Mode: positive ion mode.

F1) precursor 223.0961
>70%: 149.0226 [C8H5O3+] | 30-70%: 177.0538 [C10H9O3+] | 10-30%: 203.0474 217.0637 223.0934 [C12H15O4+ precursor] | <10%: 135.1155 [C10H15+] 163.0739 [C10H11O2+] 165.0898 167.0687 [C9H11O3+] 177.0895 177.1259 181.0994 191.0688 193.0638 195.1158 205.1207 208.1221 211.0534
Annotation: [M+H]+ of C12H14O4; best candidate, uncertain: Diethyl phthalate, CCOC(=O)c1ccccc1C(=O)OCC. RT 467 s.
Ranked candidates for C12H14O4 [M+H]+: 0.63 Diethyl phthalate, CCOC(=O)c1ccccc1C(=O)OCC; 0.37 something else

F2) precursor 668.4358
>70%: 536.3923 [C31H54NO6+] 668.4341 [C36H62NO10+ precursor] | 30-70%: 518.3817 [C31H52NO5+] 537.3955 | 10-30%: 500.3710 [C31H50NO4+] 519.3849 | <10%: 156.1014 [C8H14NO2+] 210.1839 238.1790 [C14H24NO2+] 266.2105 284.2213 294.2054 312.2157 [C17H30NO4+] 426.3360 444.3461 [C28H46NO3+] 462.3551 501.3749 538.3992
Annotation: Ion formula probably C36H62NO10+. A better scan would help confirm this. RT 469 s.

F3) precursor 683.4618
>70%: 683.4590 [C40H63N2O7+ precursor] | 10-30%: 665.4492 [C40H61N2O6+] | <10%: 647.4388 [C40H59N2O5+] 666.4576 [C40H62N2O6+•] 667.4441
Annotation: Ion formula probably C40H63N2O7+. RT 469 s.

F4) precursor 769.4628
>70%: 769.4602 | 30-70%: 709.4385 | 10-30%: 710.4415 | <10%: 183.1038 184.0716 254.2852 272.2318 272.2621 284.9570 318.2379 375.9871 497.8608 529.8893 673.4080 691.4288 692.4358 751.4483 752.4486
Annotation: Losses from the precursor: H2O to 751.4483, C2H4O2 to 709.4385. RT 474 s.

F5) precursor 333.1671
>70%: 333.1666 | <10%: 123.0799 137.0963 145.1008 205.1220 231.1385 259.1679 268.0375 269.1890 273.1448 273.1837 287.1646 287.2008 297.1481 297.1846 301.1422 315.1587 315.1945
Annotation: Composition C17H26NaO5+; not identified further. Another ion of the same compound would help confirm this. RT 474 s.

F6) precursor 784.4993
>70%: 186.1118 [C9H16NO3+] | 10-30%: 93.0693 [C7H9+] 289.2149 [C19H29O2+] 394.2575 [C22H36NO5+] 400.3192 [C26H42NO2+] 404.2425 [C23H34NO5+] 766.4917 | <10%: 105.0693 [C8H9+] 123.0797 [C8H11O+] 131.0848 [C10H11+] 140.1068 [C8H14NO+] 154.1221 [C9H16NO+] 184.0731 200.1281 [C10H18NO3+] 219.1367 [C14H19O2+] 230.2471 [C14H32NO+] 318.2413 [C20H32NO2+] 558.3358
Annotation: Ion formula probably C45H70NO10+. RT 476 s.

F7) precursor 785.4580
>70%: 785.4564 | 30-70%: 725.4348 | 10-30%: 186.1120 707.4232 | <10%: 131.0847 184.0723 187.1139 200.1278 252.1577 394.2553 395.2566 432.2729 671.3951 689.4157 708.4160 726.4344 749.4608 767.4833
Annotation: Losses from the precursor: C2H4O2 to 725.4348. Fragments with one fitting formula: 131.0847 C10H11+. RT 479 s.

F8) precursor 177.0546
>70%: 149.0227 [C8H5O3+] | <10%: 167.0334
Annotation: Composition C10H9O3+; not identified further. RT 479 s.
Ranked candidates for C10H10O4 [M+H-H2O]+: 0.30 Monoethyl phthalate, CCOC(=O)c1ccccc1C(=O)O; 0.70 something else

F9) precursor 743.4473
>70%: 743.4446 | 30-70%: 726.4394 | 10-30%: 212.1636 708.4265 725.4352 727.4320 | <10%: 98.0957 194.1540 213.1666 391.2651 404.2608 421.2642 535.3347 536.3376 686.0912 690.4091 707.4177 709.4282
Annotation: Losses from the precursor: H2O to 725.4352. Fragments with one fitting formula: 98.0957 C6H12N+. RT 480 s.

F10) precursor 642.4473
>70%: 642.4459 [C37H60N3O6+ precursor] | 30-70%: 624.4348 [C37H58N3O5+] | 10-30%: 150.1272 [C10H16N+] | <10%: 112.1120 168.1361 257.1893 [C18H25O+] 274.2156 [C18H28NO+] 275.1993 [C18H27O2+] 278.2106 288.1931 291.2417 292.2255 306.2049 [C18H28NO3+] 334.1977 606.4102
Annotation: C37H60N3O6+; most likely C37H59N3O6 as [M+H]+. No structure assigned. RT 481 s.

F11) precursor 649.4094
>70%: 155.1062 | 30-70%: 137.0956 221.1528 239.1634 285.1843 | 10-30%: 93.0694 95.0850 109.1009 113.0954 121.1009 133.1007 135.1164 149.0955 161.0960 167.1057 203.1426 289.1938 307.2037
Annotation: Candidate ion formulas, none certain: C40H57O7+, score 0.87. Top candidate: [M+H]+ of C40H56O7. Assuming C40H57O7+: assigned ions: 307.2037 C22H27O+, 289.1938 C22H25+, 285.1843 C19H25O2+, 239.1634 C14H23O3+, 221.1528 C14H21O2+, 203.1426 C14H19O+, 167.1057 C10H15O2+, 161.0960 C11H13O+, 155.1062 C9H15O2+, 149.0955 C10H13O+, 137.0956 C9H13O+, 135.1164 C10H15+, 133.1007 C10H13+, 121.1009 C9H13+, 113.0954 C7H13O+, 109.1009 C8H13+, 95.0850 C7H11+, 93.0694 C7H9+. RT 482 s.

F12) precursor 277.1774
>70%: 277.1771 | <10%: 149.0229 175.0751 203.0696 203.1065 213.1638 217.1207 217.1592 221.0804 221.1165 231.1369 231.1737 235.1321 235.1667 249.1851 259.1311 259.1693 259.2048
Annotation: Composition C15H26NaO3+; not identified further. Another ion of the same compound would help confirm this. RT 487 s.

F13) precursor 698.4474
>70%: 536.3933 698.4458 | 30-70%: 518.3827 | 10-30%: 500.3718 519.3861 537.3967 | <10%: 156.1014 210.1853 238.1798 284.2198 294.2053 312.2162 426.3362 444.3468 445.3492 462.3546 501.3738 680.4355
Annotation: Losses from the precursor: C6H10O5 to 536.3933, C6H12O6 to 518.3827. Fragments with one fitting formula: 156.1014 C8H14NO2+. RT 488 s.

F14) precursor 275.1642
>70%: 275.1639 [C17H23O3+ precursor] | 10-30%: 247.1691 [C16H23O2+] | <10%: 219.1742 [C15H23O+] 248.1725
Annotation: C17H23O3+; most likely C17H22O3 as [M+H]+. No structure assigned. RT 491 s.
Ranked candidates for C17H22O3 [M+H]+: 0.37 CC1(C)CC(=O)C2=C(C1)OC1=C(C2)C(=O)CC(C)(C)C1; 0.63 something else

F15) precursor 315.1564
>70%: 315.1553 [C17H24NaO4+ precursor] | <10%: 69.0696 [C5H9+] 105.0329 [C7H5O+] 109.1004 [C8H13+] 173.1314 [C13H17+] 186.2207 187.1114 [C13H15O+] 187.2242 241.1212 [C16H17O2+] 254.2463 255.1377 [C17H19O2+] 255.1737 259.1322 [C16H19O3+] 269.1543 269.1894 287.2004 297.1473 297.1837
Annotation: Composition C17H24NaO4+; not identified further. Another ion of the same compound would help confirm this. RT 492 s.

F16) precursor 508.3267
>70%: 104.1066 [C5H14NO+] 508.3260 [C28H46NO7+ precursor] | 30-70%: 132.1015 [C6H14NO2+] | <10%: 86.0960 105.1098 410.3042
Annotation: [M+H]+ of C28H45NO7; probably CCC=CCC=CCC=CCC=CCC=CCC(=O)OCC(O)COC(OCC[N+](C)(C)C)C(=O)[O-] or a near isomer. RT 500 s.
Ranked candidates for C28H45NO7 [M+H]+: 0.71 CCC=CCC=CCC=CCC=CCC=CCC(=O)OCC(O)COC(OCC[N+](C)(C)C)C(=O)[O-]; 0.29 something else

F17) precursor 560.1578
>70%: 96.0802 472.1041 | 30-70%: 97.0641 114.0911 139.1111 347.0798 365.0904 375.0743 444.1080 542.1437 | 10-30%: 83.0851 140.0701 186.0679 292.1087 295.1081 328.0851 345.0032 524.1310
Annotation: Fragments with one fitting formula: 140.0701 C7H10NO2+, 139.1111 C9H15O+, 114.0911 C6H12NO+, 97.0641 C6H9O+, 96.0802 C6H10N+, 83.0851 C6H11+. RT 501 s.

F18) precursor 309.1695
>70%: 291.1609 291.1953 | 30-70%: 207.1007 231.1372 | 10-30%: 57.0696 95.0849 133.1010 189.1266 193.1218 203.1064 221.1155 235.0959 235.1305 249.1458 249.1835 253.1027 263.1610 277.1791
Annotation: C17H25O5+; most likely C17H24O5 as [M+H]+. No structure assigned. RT 502 s.

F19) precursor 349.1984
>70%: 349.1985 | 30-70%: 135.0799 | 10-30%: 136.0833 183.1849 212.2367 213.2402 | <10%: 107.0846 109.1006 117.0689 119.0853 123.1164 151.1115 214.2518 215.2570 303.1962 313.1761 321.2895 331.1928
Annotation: Ion formula probably C18H30NaO5+. This spectrum alone may not be enough to confirm it. RT 503 s.

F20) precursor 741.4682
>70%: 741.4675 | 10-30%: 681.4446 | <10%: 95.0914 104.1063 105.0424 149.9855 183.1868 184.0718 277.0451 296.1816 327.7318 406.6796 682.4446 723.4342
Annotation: Losses from the precursor: C2H4O2 to 681.4446. Fragments with one fitting formula: 104.1063 C5H14NO+. RT 506 s.

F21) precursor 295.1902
>70%: 221.1167 [C13H17O3+] | 30-70%: 85.0279 [C4H5O2+] 239.1271 [C13H19O4+] | 10-30%: 101.0228 [C4H5O3+] 139.1113 [C9H15O+] 175.1113 [C12H15O+] 193.1218 [C12H17O2+] 203.1062 295.1907 [C17H27O4+ precursor] | <10%: 83.0851 [C6H11+] 133.1007 [C10H13+] 161.0956 [C11H13O+] 165.0541 [C9H9O3+] 179.1062 [C11H15O2+] 195.1739 [C13H23O+] 222.1199 249.1842 [C16H25O2+] 277.1795 [C17H25O3+]
Annotation: C17H27O4+; most likely C17H26O4 as [M+H]+. No structure assigned. RT 507 s.

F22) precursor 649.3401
>70%: 649.3381 [C29H54NaO14+ precursor] | 10-30%: 487.2863 [C23H44NaO9+] | <10%: 184.0728 347.0941 [C12H20NaO10+] 488.2896 577.3555
Annotation: C29H54NaO14+; most likely C29H54O14 as [M+Na]+. No structure assigned. Likely class: Glycerolipids. RT 513 s.

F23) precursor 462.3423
>70%: 462.3418 [C24H48NO7+ precursor] | 30-70%: 104.1065 [C5H14NO+] | 10-30%: 132.1015 [C6H14NO2+] | <10%: 98.0598 [C5H8NO+] 107.0851 [C8H11+] 147.1168 [C11H15+] 178.1072 [C7H16NO4+] 228.1741 [C16H22N+] 239.1105 [C9H19O7+] 240.1132 252.1503 [C18H20O+•] 256.1688 274.1797 322.1943 340.2019 418.2644 426.2567 444.2692
Annotation: [M+H]+ of C24H47NO7; probably LDGCC 14:0, CCCCCCCCCCCCCC(=O)OCC(O)COC(OCC[N+](C)(C)C)C(=O)[O-] or a near isomer. RT 513 s.

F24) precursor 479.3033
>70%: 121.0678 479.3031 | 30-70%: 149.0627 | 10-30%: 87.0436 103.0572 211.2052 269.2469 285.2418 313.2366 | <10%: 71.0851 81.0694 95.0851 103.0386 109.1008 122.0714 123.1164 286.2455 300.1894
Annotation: Candidate ion formulas, none certain: C24H47O7S+, score 0.80. Top candidate: [M+H]+ of C24H46O7S. Assuming C24H47O7S+: assigned ions: 313.2366 C18H33O4+, 285.2418 C17H33O3+, 269.2469 C17H33O2+, 211.2052 C14H27O+, 149.0627 C6H13O2S+, 123.1164 C9H15+, 121.0678 C5H13OS+, 109.1008 C8H13+, 103.0572 C5H11S+, 103.0386 C4H7O3+, 95.0851 C7H11+, 87.0436 C4H7O2+, 81.0694 C6H9+, 71.0851 C5H11+. RT 521 s.

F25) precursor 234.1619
>70%: 234.1614 [C12H25ClNO+ precursor] | 10-30%: 163.1478 181.1583 198.1849 [C12H24NO+] | <10%: 81.0695 [C6H9+] 83.0851 [C6H11+] 95.0851 [C7H11+] 97.0644 [C6H9O+] 97.1007 [C7H13+] 100.0753 [C5H10NO+] 107.0852 [C8H11+] 111.0800 [C7H11O+] 114.0909 [C6H12NO+] 121.1008 [C9H13+] 123.1165 [C9H15+] 125.0957 [C8H13O+] 128.1067 [C7H14NO+] 142.1223 [C8H16NO+]
Annotation: Ion formula probably C12H25ClNO+. RT 522 s.

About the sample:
Source given for the study: environmental samples
Mass spectrometer: LTQ Orbitrap Elite
Study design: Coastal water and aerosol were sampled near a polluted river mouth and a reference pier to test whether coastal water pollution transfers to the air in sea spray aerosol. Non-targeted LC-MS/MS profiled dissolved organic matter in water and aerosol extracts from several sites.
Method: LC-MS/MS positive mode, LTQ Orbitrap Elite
Material: seawater or river water
Setting: surf zone
Extract: PPL solid-phase extraction
Latitude and longitude as deposited: 32.87 N, 117.26 W
Dataset: IB2020 Ocean-Air transport Non-targted MS/MS pos mode (partial)
Repository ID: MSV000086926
